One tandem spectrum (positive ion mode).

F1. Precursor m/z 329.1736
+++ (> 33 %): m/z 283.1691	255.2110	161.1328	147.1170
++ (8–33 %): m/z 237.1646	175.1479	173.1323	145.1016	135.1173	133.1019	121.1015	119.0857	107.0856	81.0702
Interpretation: Precursor loses CH2O2 to 283.1691. Ion C20H25O4+, likely [M+H]+ of C20H24O4; structure open. A better scan would help confirm this. (p = 0.73). Retention 4.6 min.

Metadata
Source: Rattus norvegicus
MS platform: Q Exactive
Preparation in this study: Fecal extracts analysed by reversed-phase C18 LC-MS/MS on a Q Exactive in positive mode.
Run details: treatment: control diet; material: feces; setting: normal light-dark cycle
Title: ONR Primary - Rat - fecal
Accession: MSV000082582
